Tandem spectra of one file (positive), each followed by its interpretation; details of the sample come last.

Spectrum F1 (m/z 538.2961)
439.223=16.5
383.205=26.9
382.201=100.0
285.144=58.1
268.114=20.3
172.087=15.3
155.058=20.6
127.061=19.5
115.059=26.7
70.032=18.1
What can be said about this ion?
Small ions: 172.087 C10H10N3+. Retention time: 1.3 min.

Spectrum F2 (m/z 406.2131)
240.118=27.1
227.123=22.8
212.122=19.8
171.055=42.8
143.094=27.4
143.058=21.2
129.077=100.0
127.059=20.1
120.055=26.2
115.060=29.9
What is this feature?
Unassigned. Retention time: 2.2 min.

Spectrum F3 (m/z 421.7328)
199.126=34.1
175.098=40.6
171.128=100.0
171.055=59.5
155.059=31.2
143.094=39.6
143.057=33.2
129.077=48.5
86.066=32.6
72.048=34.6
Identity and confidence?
No confident match or formula. Retention time: 2.5 min.

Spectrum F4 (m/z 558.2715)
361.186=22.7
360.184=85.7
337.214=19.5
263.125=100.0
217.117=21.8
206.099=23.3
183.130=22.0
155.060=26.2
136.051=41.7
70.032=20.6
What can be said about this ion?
Unknown. Retention time: 3.1 min.

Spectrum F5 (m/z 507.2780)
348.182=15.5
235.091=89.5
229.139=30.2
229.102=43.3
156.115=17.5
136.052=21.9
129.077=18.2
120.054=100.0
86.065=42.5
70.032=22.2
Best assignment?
No confident match or formula. Retention time: 3.2 min.

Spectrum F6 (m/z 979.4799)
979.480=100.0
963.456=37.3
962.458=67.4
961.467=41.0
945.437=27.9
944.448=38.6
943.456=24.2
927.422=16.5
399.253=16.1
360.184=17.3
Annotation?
Precursor loses H2O to 961.467, 2 H2O to 943.456. Retention time: 3.5 min.

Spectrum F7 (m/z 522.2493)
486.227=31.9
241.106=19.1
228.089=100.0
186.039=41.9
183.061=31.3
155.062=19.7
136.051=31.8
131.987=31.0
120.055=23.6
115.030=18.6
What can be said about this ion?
Precursor loses 2 H2O to 486.227. Retention time: 3.6 min.

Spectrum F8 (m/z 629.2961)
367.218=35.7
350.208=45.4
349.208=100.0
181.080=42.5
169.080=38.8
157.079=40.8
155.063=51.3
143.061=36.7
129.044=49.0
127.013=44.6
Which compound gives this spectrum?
Small ions: 129.044 C8H5N2+. Retention time: 3.9 min.

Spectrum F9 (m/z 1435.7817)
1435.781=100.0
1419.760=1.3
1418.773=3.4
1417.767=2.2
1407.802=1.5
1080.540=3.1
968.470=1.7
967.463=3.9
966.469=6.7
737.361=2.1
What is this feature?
Precursor loses H2O to 1417.767. Retention time: 4.4 min.

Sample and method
Organism or sample type: Bacillus sp.
Instrument: impact HD
Setting: human skin isolate
Material: culture extract of skin isolate
Extract: SPE HLB, 100% MeOH elution
Medium: TSB
Data set: Human Skin Microbiome Isolates
Keywords: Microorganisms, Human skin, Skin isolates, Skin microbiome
